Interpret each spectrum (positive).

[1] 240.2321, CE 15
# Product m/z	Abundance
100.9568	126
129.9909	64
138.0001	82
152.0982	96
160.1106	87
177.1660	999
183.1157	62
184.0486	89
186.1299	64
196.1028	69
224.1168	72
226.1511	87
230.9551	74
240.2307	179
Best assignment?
Tentative composition C15H30NO+. Some main peaks are unassigned, so the spectrum may be mixed. The spectrum may be mixed. It comes off at 4.0 min.

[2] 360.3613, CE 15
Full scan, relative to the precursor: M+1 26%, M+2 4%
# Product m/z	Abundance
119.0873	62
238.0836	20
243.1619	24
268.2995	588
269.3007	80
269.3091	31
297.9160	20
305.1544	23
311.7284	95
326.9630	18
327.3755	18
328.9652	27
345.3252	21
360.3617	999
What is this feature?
Tentatively Cetalkonium, CCCCCCCCCCCCCCCC[N+](C)(C)Cc1ccccc1 or a related isomer (C25H46N, [M]+). Class: Benzene and substituted derivatives. It comes off at 4.1 min.
Ranked candidates for C25H46N [M]+: Cetalkonium, CCCCCCCCCCCCCCCC[N+](C)(C)Cc1ccccc1 62% | benzyl-diethyl-tetradecylazanium, CCCCCCCCCCCCCC[N+](CC)(CC)Cc1ccccc1 4% | none of these 34%
Peaks: m/z 360.3617 C25H46N+ precursor | m/z 268.2995 C18H38N+ (C7H8 lost)

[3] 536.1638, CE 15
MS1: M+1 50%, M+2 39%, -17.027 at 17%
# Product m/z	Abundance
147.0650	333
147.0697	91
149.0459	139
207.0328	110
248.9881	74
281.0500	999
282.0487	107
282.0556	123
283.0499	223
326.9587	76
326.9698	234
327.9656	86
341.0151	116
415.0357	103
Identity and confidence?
Likely siloxane background ion. It comes off at 3.7 min.

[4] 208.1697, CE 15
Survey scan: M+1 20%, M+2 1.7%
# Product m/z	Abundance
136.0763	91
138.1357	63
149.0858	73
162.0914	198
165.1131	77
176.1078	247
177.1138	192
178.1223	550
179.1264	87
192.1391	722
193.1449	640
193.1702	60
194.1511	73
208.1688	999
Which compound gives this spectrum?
Tentative composition C13H22NO+. This scan alone may not settle the call. It comes off at 5.5 min.

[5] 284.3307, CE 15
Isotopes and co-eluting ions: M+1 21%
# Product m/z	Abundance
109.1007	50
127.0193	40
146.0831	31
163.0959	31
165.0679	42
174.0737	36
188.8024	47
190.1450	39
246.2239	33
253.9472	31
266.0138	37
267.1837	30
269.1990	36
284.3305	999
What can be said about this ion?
Tentative composition C19H42N+. It comes off at 3.7 min.

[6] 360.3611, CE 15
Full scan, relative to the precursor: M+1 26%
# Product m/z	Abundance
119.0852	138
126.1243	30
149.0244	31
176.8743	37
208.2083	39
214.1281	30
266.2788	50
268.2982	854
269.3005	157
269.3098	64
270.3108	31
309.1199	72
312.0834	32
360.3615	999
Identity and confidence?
Ion formula C25H46N+; adduct and structure open. This scan alone may not settle the call. It comes off at 3.5 min.

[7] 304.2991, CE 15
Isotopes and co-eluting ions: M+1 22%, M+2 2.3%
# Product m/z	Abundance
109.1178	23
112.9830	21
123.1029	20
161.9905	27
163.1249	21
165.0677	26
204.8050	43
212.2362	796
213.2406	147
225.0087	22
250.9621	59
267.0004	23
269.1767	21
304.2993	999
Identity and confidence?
Tentatively Benzododecinium, CCCCCCCCCCCC[N+](C)(C)Cc1ccccc1 or a related isomer (C21H38N, [M]+). Class: Benzene and substituted derivatives. It comes off at 4.9 min.
Ranked candidates for C21H38N [M]+: Benzododecinium, CCCCCCCCCCCC[N+](C)(C)Cc1ccccc1 56% | none of these 44%
Peaks: m/z 304.2993 C21H38N+ precursor | m/z 212.2362 C14H30N+ (C7H8 lost)

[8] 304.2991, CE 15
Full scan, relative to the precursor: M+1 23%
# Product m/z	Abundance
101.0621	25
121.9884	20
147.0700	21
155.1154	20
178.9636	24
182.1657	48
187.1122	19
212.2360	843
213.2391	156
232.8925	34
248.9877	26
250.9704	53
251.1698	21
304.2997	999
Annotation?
Ion formula C21H38N+; adduct and structure open. This scan alone may not settle the call. It comes off at 3.8 min.

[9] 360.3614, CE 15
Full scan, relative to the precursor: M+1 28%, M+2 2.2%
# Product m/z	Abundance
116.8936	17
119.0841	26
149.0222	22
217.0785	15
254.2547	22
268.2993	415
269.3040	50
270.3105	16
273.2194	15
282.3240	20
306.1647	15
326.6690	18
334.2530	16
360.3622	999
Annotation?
Tentatively Cetalkonium, CCCCCCCCCCCCCCCC[N+](C)(C)Cc1ccccc1 or a related isomer (C25H46N, [M]+). Class: Benzene and substituted derivatives. It comes off at 5.4 min.
Ranked candidates for C25H46N [M]+: Cetalkonium, CCCCCCCCCCCCCCCC[N+](C)(C)Cc1ccccc1 62% | benzyl-diethyl-tetradecylazanium, CCCCCCCCCCCCCC[N+](CC)(CC)Cc1ccccc1 4% | none of these 34%
Peaks: m/z 360.3622 C25H46N+ precursor | m/z 268.2993 C18H38N+ (C7H8 lost)

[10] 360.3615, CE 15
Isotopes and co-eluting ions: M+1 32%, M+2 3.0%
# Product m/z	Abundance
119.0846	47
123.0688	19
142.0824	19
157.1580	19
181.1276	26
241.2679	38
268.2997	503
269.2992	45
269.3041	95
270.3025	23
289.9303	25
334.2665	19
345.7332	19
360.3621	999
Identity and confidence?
Tentatively Cetalkonium, CCCCCCCCCCCCCCCC[N+](C)(C)Cc1ccccc1 or a related isomer (C25H46N, [M]+). Class: Benzene and substituted derivatives. It comes off at 4.6 min.
Ranked candidates for C25H46N [M]+: Cetalkonium, CCCCCCCCCCCCCCCC[N+](C)(C)Cc1ccccc1 62% | benzyl-diethyl-tetradecylazanium, CCCCCCCCCCCCCC[N+](CC)(CC)Cc1ccccc1 3% | none of these 35%
Peaks: m/z 360.3621 C25H46N+ precursor | m/z 268.2997 C18H38N+ (C7H8 lost) | m/z 119.0846 C9H11+

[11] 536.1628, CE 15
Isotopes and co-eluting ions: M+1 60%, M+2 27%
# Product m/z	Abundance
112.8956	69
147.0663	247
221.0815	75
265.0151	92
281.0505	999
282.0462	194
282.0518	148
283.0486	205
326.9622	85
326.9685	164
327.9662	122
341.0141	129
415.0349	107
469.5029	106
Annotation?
Likely siloxane background ion. It comes off at 4.0 min.

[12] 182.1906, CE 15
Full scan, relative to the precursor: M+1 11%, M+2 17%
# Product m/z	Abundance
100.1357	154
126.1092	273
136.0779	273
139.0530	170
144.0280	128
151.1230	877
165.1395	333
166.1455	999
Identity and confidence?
Tentative composition C12H24N+. This scan alone may not settle the call. Some main peaks are unassigned, so the spectrum may be mixed. It comes off at 5.6 min.

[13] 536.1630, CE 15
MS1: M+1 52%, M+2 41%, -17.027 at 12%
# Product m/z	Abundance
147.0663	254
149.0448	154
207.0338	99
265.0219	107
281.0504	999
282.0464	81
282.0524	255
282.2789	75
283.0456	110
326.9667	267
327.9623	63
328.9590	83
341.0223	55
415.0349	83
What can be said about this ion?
Likely siloxane background ion. It comes off at 4.3 min.

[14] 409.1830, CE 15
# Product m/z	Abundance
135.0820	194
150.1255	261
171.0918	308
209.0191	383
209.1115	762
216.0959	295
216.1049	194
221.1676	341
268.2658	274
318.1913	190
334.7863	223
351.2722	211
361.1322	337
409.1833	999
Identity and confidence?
Low-mass fragments fit 171.0918 C11H11N2+. Formula: undetermined. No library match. The spectrum may be mixed. It comes off at 5.7 min.

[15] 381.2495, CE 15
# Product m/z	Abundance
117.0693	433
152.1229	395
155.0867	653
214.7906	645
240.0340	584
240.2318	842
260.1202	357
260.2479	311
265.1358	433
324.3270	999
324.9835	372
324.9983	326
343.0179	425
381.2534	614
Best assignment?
Precursor loses C2H8NO4P to 240.2318. Low-mass fragments fit 155.0867 C12H11+. Formula: undetermined. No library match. It comes off at 4.0 min.

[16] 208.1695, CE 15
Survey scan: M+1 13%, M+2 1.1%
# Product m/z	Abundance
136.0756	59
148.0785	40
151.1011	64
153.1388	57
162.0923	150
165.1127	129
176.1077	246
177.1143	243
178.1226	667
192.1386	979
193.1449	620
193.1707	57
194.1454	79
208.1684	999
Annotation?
Ion C13H22NO+, likely [M+H]+ of C13H21NO; structure open. This scan alone may not settle the call. It comes off at 3.8 min.
Peaks: m/z 208.1684 C13H22NO+ precursor | m/z 192.1386 C12H18NO+ (CH4 lost) | m/z 178.1226 C11H16NO+ (C2H6 lost) | m/z 136.0756 C8H10NO+ (C5H12 lost)

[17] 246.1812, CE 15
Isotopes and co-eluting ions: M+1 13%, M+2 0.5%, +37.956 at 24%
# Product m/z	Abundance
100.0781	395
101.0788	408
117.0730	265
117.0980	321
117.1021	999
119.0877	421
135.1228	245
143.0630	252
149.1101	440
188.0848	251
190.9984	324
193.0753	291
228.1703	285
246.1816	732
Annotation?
Low-mass fragments fit 117.1021 C5H13N2O+. Formula: undetermined. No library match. It comes off at 4.1 min.

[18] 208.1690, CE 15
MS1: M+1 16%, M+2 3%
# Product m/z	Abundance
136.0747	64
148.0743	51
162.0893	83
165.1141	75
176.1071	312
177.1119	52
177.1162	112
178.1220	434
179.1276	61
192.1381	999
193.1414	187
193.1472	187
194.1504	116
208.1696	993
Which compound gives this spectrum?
Ion C13H22NO+, likely [M+H]+ of C13H21NO; structure open. This scan alone may not settle the call. It comes off at 4.9 min.
Peaks: m/z 208.1696 C13H22NO+ precursor | m/z 193.1472 C12H19NO+• | m/z 192.1381 C12H18NO+ (CH4 lost) | m/z 178.1220 C11H16NO+ (C2H6 lost) | m/z 136.0747 C8H10NO+ (C5H12 lost)

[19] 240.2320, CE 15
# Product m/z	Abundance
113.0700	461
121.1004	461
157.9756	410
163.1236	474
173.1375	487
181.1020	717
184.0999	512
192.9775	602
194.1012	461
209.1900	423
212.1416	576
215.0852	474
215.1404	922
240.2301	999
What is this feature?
Precursor loses CH5N to 209.1900. Formula: undetermined. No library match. The spectrum may be mixed. It comes off at 4.3 min.

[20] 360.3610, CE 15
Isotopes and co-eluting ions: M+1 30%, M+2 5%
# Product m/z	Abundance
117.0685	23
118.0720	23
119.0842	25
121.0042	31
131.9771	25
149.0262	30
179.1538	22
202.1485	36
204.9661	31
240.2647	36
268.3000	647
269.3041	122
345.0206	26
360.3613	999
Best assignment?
Tentatively Cetalkonium, CCCCCCCCCCCCCCCC[N+](C)(C)Cc1ccccc1 or a related isomer (C25H46N, [M]+). It comes off at 4.9 min.
Ranked candidates for C25H46N [M]+: Cetalkonium, CCCCCCCCCCCCCCCC[N+](C)(C)Cc1ccccc1 62% | benzyl-diethyl-tetradecylazanium, CCCCCCCCCCCCCC[N+](CC)(CC)Cc1ccccc1 4% | none of these 34%
Peaks: m/z 360.3613 C25H46N+ precursor | m/z 268.3000 C18H38N+ (C7H8 lost)

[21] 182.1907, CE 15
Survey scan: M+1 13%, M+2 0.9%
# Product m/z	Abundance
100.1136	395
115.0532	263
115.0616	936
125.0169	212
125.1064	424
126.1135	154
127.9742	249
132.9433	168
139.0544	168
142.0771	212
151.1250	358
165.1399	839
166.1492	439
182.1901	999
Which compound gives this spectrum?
Tentative composition C12H24N+. This scan alone may not settle the call. Some main peaks are unassigned, so the spectrum may be mixed. It comes off at 3.8 min.

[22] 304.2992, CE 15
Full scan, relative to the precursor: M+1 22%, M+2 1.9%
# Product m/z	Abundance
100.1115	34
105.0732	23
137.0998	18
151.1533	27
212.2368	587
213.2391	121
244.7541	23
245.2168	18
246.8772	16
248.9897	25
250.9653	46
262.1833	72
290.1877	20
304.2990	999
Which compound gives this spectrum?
Tentatively Benzododecinium, CCCCCCCCCCCC[N+](C)(C)Cc1ccccc1 or a related isomer (C21H38N, [M]+). It comes off at 3.5 min.
Ranked candidates for C21H38N [M]+: Benzododecinium, CCCCCCCCCCCC[N+](C)(C)Cc1ccccc1 56% | none of these 44%
Peaks: m/z 304.2990 C21H38N+ precursor | m/z 212.2368 C14H30N+ (C7H8 lost) | m/z 100.1115 C6H14N+

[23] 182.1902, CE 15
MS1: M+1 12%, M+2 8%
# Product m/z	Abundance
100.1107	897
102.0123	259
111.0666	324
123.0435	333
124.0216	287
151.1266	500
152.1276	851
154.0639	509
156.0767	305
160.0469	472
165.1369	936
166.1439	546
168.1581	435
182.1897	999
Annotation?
Formula: undetermined. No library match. It comes off at 4.1 min.

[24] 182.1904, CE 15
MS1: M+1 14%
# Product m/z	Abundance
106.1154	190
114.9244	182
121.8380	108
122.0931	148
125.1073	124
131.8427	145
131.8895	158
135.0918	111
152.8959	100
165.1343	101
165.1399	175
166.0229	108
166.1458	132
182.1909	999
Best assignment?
Tentative composition C12H24N+. This scan alone may not settle the call. Some main peaks are unassigned, so the spectrum may be mixed. It comes off at 3.5 min.

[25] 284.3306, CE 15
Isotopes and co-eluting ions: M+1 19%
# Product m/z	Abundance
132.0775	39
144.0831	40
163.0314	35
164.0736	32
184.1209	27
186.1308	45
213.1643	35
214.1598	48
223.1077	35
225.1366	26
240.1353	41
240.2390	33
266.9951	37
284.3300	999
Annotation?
Formula: undetermined. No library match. It comes off at 4.8 min.

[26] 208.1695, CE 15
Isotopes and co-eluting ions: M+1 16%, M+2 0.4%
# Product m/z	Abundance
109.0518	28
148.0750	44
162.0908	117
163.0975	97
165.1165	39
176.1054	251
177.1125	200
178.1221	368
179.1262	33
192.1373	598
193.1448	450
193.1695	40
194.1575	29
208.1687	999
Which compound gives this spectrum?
Tentative composition C13H22NO+. This scan alone may not settle the call. It comes off at 4.3 min.

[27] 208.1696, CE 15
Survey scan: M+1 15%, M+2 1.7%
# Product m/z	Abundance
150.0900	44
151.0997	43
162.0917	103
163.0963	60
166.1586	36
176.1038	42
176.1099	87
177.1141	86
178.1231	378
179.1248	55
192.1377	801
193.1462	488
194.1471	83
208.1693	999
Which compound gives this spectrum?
Tentative composition C13H22NO+. It comes off at 4.6 min.
Ranked candidates for C13H21NO [M+H]+: CC(C)(C)c1ccc(O)c(C(C)(C)C)n1 (in silico) 13% | none of these 87%
Peaks: m/z 208.1693 C13H22NO+ precursor | m/z 193.1462 C12H19NO+• | m/z 192.1377 C12H18NO+ (CH4 lost) | m/z 178.1231 C11H16NO+ (C2H6 lost) | m/z 166.1586 C11H20N+ (C2H2O lost)

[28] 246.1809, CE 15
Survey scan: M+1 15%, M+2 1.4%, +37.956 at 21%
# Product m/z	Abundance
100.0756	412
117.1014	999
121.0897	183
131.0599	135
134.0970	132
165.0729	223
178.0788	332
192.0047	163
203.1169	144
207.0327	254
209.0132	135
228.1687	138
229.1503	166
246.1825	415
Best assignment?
Low-mass fragments fit 117.1014 C5H13N2O+. Formula: undetermined. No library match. It comes off at 3.9 min.

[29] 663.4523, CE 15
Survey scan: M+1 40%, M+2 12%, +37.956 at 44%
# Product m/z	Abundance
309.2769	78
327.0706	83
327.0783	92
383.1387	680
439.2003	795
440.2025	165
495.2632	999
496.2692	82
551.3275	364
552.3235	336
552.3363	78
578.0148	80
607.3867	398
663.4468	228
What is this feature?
[M+H]+ of C42H63O4P; probably Tris(2,4-di-tert-butylphenyl)phosphate, CC(C)(C)c1ccc(OP(=O)(Oc2ccc(C(C)(C)C)cc2C(C)(C)C)Oc2ccc(C(C)(C)C)cc2C(C)(C)C)c(C(C)(C)C)c1 or a near isomer. Class: Organic phosphoric acids and derivatives. It comes off at 5.3 min.
Ranked candidates for C42H63O4P [M+H]+: Tris(2,4-di-tert-butylphenyl)phosphate, CC(C)(C)c1ccc(OP(=O)(Oc2ccc(C(C)(C)C)cc2C(C)(C)C)Oc2ccc(C(C)(C)C)cc2C(C)(C)C)c(C(C)(C)C)c1 40% | none of these 60%
Peaks: m/z 551.3275 C34H48O4P+ | m/z 495.2632 C30H40O4P+ | m/z 383.1387 C22H24O4P+ | m/z 327.0783 C18H16O4P+

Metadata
Mass spectrometer: Waters SYNAPT G2-S
